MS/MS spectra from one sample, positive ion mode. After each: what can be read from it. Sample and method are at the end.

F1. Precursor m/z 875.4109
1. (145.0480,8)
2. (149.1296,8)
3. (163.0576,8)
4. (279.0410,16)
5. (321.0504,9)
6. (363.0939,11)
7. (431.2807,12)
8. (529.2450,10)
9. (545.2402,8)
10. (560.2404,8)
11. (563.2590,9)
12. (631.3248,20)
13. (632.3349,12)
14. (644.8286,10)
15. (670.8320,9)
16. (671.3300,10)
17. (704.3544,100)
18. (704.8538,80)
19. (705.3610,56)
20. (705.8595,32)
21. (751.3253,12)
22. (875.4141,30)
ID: Unknown. Retention time: 5.7 min.

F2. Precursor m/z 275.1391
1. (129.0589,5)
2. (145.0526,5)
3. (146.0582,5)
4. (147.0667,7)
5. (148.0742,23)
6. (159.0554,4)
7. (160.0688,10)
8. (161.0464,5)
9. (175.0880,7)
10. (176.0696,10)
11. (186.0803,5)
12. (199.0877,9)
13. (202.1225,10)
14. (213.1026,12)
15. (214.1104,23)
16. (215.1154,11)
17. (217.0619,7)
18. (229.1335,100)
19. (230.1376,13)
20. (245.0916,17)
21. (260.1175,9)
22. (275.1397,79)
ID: Mass differences fit CH2O2 to 229.1335. Tentative formulas, best first: C15H19N2O3+ 0.96. The first would be C15H18N2O3 as [M+H]+. If C15H19N2O3+: fragments: 245.0916 C13H13N2O3+, 229.1335 C14H17N2O+, 217.0619 C11H9N2O3+, 213.1026 C13H13N2O+, 202.1225 C13H16NO+, 159.0554 C9H7N2O+. Retention time: 4.0 min.

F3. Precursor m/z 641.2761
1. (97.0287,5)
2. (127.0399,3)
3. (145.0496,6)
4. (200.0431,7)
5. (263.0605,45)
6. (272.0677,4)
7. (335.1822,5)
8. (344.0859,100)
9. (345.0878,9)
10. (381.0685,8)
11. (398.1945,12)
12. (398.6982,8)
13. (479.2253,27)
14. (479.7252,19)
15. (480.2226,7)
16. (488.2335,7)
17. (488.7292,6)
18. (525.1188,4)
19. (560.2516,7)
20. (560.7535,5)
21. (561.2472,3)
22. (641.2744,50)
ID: Mass differences fit C6H10O5 to 479.2253. Fragments with one fitting formula: 97.0287 C5H5O2+. Retention time: 6.0 min.

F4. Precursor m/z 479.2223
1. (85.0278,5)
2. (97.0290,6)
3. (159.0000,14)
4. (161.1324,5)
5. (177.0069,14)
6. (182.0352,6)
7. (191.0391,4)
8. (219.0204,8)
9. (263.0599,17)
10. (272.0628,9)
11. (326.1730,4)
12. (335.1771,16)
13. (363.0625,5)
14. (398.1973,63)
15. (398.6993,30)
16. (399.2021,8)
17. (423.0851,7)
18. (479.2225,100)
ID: Fragments with one fitting formula: 161.1324 C12H17+, 97.0290 C5H5O2+, 85.0278 C4H5O2+. Retention time: 6.1 min.

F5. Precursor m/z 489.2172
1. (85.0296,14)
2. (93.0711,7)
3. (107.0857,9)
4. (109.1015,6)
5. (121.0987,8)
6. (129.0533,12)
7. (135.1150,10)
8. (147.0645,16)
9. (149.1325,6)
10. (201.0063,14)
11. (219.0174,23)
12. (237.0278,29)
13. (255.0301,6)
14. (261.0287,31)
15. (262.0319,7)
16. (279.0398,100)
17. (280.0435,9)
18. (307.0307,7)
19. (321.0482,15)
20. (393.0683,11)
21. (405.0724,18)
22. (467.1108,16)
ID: Fragments with one fitting formula: 149.1325 C11H17+, 109.1015 C8H13+, 107.0857 C8H11+. Retention time: 4.9 min.

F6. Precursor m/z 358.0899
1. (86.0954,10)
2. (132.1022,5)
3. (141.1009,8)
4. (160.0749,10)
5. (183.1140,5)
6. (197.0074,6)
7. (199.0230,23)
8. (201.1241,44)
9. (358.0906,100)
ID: Ion formula C16H17NNaO7+; adduct and structure open. Another ion of the same compound would help confirm this. Retention time: 3.6 min.

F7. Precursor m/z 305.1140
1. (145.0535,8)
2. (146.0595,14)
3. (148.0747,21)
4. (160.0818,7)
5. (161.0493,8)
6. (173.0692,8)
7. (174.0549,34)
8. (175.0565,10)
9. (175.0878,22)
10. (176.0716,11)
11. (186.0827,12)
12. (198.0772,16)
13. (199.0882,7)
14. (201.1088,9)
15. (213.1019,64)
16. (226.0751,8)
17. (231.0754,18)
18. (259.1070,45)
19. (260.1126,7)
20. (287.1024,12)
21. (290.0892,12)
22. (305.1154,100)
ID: Mass differences fit H2O to 287.1024, C5H7NO3 to 176.0716. Retention time: 3.1 min.

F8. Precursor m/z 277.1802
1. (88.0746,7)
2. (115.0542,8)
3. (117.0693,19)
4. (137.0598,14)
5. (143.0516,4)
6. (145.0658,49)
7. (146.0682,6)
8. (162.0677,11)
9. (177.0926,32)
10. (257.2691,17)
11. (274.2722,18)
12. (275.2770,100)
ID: Ion formula C17H25O3+; adduct and structure open. This scan alone may not settle the call. Retention time: 5.7 min.

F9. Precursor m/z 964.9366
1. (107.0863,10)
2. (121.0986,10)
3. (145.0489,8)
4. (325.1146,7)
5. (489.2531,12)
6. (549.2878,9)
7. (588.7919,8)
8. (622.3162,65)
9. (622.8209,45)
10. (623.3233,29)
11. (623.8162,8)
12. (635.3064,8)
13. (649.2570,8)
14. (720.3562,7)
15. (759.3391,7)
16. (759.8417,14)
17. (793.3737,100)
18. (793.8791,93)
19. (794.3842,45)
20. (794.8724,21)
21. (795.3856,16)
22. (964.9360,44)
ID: Fragments with one fitting formula: 107.0863 C8H11+. Retention time: 5.3 min.

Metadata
Source given for the study: food metagenome
Instrument: maXis
Method: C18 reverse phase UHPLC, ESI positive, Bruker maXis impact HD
Food category: food_source_plant
Extract: ethanol-water (19:1)
Material: Cabbage_Kimchi_Kim_Chee_style
Setting: solid material, frozen
Dataset: GFOP - Food - Beverage - Data set 1
Tags: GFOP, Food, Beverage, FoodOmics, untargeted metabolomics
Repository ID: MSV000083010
